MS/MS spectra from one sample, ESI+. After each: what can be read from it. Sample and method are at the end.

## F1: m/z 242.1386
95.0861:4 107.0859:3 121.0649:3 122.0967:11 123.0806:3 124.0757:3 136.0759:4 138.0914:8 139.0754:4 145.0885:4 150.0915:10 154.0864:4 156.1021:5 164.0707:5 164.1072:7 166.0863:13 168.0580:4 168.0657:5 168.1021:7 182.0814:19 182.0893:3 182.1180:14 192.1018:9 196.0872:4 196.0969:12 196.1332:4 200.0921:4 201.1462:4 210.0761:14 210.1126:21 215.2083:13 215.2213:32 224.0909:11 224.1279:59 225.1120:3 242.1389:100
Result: Ion C12H20NO4+, likely [M+H]+ of C12H19NO4; structure open. (p = 0.86). Observed at 231 s.
Peaks:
  95.0861 C7H11+
  107.0859 C8H11+
  121.0649 C8H9O+
  122.0967 C8H12N+
  123.0806 C8H11O+
  124.0757 C7H10NO+
  136.0759 C8H10NO+
  138.0914 C8H12NO+
  139.0754 C8H11O2+
  150.0915 C9H12NO+ loss of C3H8O3
  154.0864 C8H12NO2+ loss of C4H8O2
  156.1021 C8H14NO2+ loss of C4H6O2
  164.0707 C9H10NO2+ loss of C3H10O2
  164.1072 C10H14NO+ loss of C2H6O3
  166.0863 C9H12NO2+ loss of C3H8O2
  168.0657 C8H10NO3+ loss of C4H10O
  168.1021 C9H14NO2+ loss of C3H6O2
  182.0814 C9H12NO3+ loss of C3H8O
  182.1180 C10H16NO2+ loss of C2H4O2
  192.1018 C11H14NO2+ loss of CH6O2
  196.0969 C10H14NO3+ loss of C2H6O
  196.1332 C11H18NO2+ loss of CH2O2
  200.0921 C9H14NO4+ loss of C3H6
  210.1126 C11H16NO3+ loss of CH4O
  224.1279 C12H18NO3+ loss of H2O
  225.1120 C12H17O4+ loss of NH3
  242.1389 C12H20NO4+ (precursor)

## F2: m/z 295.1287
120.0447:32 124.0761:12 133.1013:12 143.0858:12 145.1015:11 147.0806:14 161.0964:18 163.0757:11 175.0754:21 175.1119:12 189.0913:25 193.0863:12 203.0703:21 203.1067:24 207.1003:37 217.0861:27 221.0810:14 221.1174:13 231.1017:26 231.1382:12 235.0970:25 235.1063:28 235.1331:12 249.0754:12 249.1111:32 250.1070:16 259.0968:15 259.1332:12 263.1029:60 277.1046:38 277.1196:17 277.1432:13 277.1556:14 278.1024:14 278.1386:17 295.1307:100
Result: Ion C14H19N2O5+, likely [M+H]+ of C14H18N2O5; structure open. (p = 0.80). Observed at 237 s.
Peaks:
  120.0447 C7H6NO+
  124.0761 C7H10NO+
  133.1013 C10H13+
  143.0858 C11H11+
  145.1015 C11H13+
  147.0806 C10H11O+
  161.0964 C11H13O+
  163.0757 C10H11O2+
  175.0754 C11H11O2+
  175.1119 C12H15O+
  189.0913 C12H13O2+
  193.0863 C11H13O3+
  203.0703 C12H11O3+ loss of C2H8N2O2
  203.1067 C13H15O2+ loss of CH4N2O3
  217.0861 C13H13O3+ loss of CH6N2O2
  221.0810 C12H13O4+ loss of C2H6N2O
  221.1174 C13H17O3+ loss of CH2N2O2
  235.0970 C13H15O4+ loss of CH4N2O
  249.0754 C13H13O5+ loss of CH6N2
  250.1070 C13H16NO4+ loss of CH3NO
  263.1029 C13H15N2O4+ loss of CH4O
  277.1196 C14H17N2O4+ loss of H2O
  278.1024 C14H16NO5+ loss of NH3
  295.1307 C14H19N2O5+ (precursor)

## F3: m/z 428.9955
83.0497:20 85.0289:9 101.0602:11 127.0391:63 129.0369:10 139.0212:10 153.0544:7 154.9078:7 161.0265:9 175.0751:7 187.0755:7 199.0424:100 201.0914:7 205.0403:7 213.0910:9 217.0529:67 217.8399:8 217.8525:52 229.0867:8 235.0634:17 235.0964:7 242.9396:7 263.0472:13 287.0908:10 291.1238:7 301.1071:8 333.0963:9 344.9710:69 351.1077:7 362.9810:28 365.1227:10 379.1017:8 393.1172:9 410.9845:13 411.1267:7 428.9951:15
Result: By mass alone: 127.0391 C6H7O3+, 101.0602 C5H9O2+, 85.0289 C4H5O2+, 83.0497 C5H7O+. Formula: undetermined. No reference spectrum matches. Observed at 240 s.

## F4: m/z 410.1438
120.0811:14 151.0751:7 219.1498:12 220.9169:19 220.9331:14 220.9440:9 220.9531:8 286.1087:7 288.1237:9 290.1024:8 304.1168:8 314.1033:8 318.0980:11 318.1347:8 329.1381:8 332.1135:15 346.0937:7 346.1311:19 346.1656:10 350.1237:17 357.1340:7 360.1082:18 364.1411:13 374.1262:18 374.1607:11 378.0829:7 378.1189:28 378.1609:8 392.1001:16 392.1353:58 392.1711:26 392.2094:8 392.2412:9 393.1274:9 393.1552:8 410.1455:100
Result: Best ion formula, uncertain: C19H24NO9+. (p = 0.71). Observed at 237 s.
Peaks:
  120.0811 C8H10N+
  151.0751 C9H11O2+
  286.1087 C16H16NO4+
  288.1237 C16H18NO4+
  290.1024 C15H16NO5+
  304.1168 C13H20O8+•
  314.1033 C17H16NO5+ loss of C2H8O4
  318.0980 C16H16NO6+ loss of C3H8O3
  318.1347 C17H20NO5+ loss of C2H4O4
  332.1135 C17H18NO6+ loss of C2H6O3
  346.0937 C17H16NO7+ loss of C2H8O2
  350.1237 C17H20NO7+ loss of C2H4O2
  360.1082 C18H18NO7+ loss of CH6O2
  364.1411 C18H22NO7+ loss of CH2O2
  378.1189 C18H20NO8+ loss of CH4O
  392.1353 C19H22NO8+ loss of H2O
  410.1455 C19H24NO9+ (precursor)

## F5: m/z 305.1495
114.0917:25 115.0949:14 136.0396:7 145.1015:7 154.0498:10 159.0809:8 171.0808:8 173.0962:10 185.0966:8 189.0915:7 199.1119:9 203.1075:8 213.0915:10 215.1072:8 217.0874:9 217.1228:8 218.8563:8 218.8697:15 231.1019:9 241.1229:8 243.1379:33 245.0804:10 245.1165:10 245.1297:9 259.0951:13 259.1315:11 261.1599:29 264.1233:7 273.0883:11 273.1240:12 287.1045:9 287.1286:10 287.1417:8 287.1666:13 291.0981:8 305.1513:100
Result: Best ion formula, uncertain: C16H21N2O4+. (p = 0.72). Observed at 235 s.
Peaks:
  114.0917 C6H12NO+
  136.0396 C7H6NO2+
  145.1015 C11H13+
  154.0498 C7H8NO3+
  159.0809 C11H11O+
  171.0808 C12H11O+
  173.0962 C12H13O+
  185.0966 C13H13O+
  189.0915 C12H13O2+
  199.1119 C14H15O+
  203.1075 C13H15O2+
  213.0915 C14H13O2+ loss of C2H8N2O2
  215.1072 C14H15O2+ loss of C2H6N2O2
  217.0874 C13H13O3+ loss of C3H8N2O
  217.1228 C14H17O2+ loss of C2H4N2O2
  231.1019 C14H15O3+ loss of C2H6N2O
  245.0804 C14H13O4+ loss of C2H8N2
  245.1297 C14H17N2O2+ loss of C2H4O2
  261.1599 C15H21N2O2+ loss of CO2
  264.1233 C14H18NO4+ loss of C2H3N
  273.1240 C15H17N2O3+ loss of CH4O
  305.1513 C16H21N2O4+ (precursor)
Ranked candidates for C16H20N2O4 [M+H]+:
  Tomaymycin, CC=C1CC2C(OC)Nc3cc(O)c(OC)cc3C(=O)N2C1 0.16
  other 0.84

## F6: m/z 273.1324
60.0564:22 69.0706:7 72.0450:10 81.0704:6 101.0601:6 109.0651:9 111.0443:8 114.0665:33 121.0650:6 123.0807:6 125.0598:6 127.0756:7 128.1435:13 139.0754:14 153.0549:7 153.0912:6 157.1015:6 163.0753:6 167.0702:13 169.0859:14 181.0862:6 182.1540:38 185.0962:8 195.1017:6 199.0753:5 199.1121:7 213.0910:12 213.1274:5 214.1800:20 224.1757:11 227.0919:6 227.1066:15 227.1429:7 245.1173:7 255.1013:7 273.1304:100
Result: Precursor loses C2H6O to 227.0919, C6H10O4 to 127.0756. By mass alone: 157.1015 C12H13+, 153.0549 C8H9O3+, 127.0756 C7H11O2+, 125.0598 C7H9O2+, 123.0807 C8H11O+, 121.0650 C8H9O+, 114.0665 C4H8N3O+, 111.0443 C6H7O2+, 109.0651 C7H9O+, 101.0601 C5H9O2+, 81.0704 C6H9+, 72.0450 C3H6NO+, 69.0706 C5H9+. Formula: undetermined. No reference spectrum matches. Observed at 239 s.

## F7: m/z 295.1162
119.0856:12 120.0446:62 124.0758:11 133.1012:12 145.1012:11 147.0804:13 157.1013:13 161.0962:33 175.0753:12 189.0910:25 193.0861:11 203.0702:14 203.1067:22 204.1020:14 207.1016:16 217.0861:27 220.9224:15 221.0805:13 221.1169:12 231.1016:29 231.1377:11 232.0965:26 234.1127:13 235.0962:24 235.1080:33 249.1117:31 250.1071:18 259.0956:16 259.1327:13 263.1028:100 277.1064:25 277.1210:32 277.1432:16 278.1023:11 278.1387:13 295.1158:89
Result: Precursor loses H2O to 277.1064, CH2O2 to 249.1117, C2H4O2 to 235.0962, CH2O2 + H2O to 231.1016. By mass alone: 157.1013 C12H13+, 145.1012 C11H13+, 133.1012 C10H13+, 124.0758 C7H10NO+, 119.0856 C9H11+. Candidate ion formulas, none certain: C14H16N4NaO2+, score 0.13. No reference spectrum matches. Observed at 239 s.

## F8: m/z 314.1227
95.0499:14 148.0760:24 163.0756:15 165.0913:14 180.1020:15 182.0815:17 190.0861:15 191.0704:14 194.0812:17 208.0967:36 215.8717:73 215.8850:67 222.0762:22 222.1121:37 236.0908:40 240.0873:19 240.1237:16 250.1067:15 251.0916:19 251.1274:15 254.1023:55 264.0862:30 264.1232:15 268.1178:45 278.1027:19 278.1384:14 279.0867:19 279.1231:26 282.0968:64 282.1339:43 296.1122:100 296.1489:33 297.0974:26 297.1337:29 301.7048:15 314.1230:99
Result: Best ion formula, uncertain: C14H20NO7+. (p = 0.81). Observed at 239 s.
Peaks:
  95.0499 C6H7O+
  148.0760 C9H10NO+
  163.0756 C10H11O2+
  165.0913 C10H13O2+
  180.1020 C10H14NO2+
  182.0815 C9H12NO3+
  190.0861 C11H12NO2+
  191.0704 C11H11O3+
  194.0812 C10H12NO3+
  208.0967 C11H14NO3+
  222.0762 C11H12NO4+ loss of C3H8O3
  222.1121 C12H16NO3+ loss of C2H4O4
  240.0873 C11H14NO5+ loss of C3H6O2
  240.1237 C12H18NO4+ loss of C2H2O3
  251.0916 C13H15O5+ loss of CH5NO2
  254.1023 C12H16NO5+ loss of C2H4O2
  268.1178 C13H18NO5+ loss of CH2O2
  278.1027 C14H16NO5+ loss of 2 H2O
  279.0867 C14H15O6+ loss of H2O + NH3
  282.0968 C13H16NO6+ loss of CH4O
  297.0974 C14H17O7+ loss of NH3
  314.1230 C14H20NO7+ (precursor)

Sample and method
Source given for the study: environmental samples
Study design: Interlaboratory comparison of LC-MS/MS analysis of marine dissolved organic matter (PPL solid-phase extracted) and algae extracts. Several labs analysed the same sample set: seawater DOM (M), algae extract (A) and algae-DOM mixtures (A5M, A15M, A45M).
Sample metadata: extract: PPL solid-phase extraction; method: laboratory 8; material: algae extract 5% in marine DOM
Dataset: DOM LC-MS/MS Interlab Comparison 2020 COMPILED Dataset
